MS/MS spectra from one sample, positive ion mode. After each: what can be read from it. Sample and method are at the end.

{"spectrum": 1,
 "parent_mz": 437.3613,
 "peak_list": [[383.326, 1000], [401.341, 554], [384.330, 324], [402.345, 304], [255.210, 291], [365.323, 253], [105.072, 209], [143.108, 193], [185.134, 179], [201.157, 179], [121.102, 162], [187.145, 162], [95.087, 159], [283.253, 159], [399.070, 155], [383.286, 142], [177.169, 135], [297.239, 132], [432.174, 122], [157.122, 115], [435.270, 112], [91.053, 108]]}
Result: Ion formula probably C27H49O4+. Much of the strong signal is not assigned to this ion. tR 310 s.

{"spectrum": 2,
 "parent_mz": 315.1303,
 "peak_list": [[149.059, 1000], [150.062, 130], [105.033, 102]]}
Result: Ranked ion formulas (unconfirmed): C12H19N4O6+, score 0.12. tR 320 s.

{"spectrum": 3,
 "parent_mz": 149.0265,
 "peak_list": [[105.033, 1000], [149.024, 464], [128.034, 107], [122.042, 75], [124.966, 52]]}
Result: Ion formula probably C5H9O3S+. tR 363 s.

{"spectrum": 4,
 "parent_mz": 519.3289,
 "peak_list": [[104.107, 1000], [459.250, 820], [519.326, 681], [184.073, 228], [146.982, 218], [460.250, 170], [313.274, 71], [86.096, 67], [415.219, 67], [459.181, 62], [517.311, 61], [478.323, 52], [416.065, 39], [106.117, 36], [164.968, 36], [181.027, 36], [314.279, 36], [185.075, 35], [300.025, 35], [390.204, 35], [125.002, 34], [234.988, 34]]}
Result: A weak lead: LPC 16:0, C24H50NO7P, [M+Na]+. The selected precursor is its M+1 isotope peak. Estimated probability 0.56. tR 374 s.

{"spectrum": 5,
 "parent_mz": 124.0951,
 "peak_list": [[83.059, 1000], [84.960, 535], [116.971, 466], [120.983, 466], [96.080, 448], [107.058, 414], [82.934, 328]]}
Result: Ion formula probably C7H11N2+. The selected precursor is its M+1 isotope peak. tR 374 s.

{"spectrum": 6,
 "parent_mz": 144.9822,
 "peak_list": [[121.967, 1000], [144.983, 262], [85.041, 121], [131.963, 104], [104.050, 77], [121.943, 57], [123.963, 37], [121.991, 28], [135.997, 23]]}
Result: Reads as inorganic or metal-containing ion. Estimated probability 0.80. tR 387 s.

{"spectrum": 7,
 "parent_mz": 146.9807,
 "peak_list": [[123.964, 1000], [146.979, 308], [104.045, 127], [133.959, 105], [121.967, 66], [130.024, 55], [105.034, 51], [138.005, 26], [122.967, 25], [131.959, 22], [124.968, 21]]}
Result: Reads as inorganic or metal-containing ion. Estimated probability 0.80. tR 435 s.

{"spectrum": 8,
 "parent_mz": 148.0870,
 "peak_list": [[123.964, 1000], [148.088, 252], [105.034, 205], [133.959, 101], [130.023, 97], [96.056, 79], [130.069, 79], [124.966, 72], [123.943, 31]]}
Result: Ion formula probably C8H10N3+. This ion alone may not settle the call. Much of the strong signal is not assigned to this ion. tR 443 s.

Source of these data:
Source: Homo sapiens
MS platform: impact
Extract: ethanol-water (9:1)
Clinical group: healthy
Method: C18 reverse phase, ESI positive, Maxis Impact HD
Time: day 6
Material: feces
Project: Malawi Legume Study
Tags: Stool, metabolomics
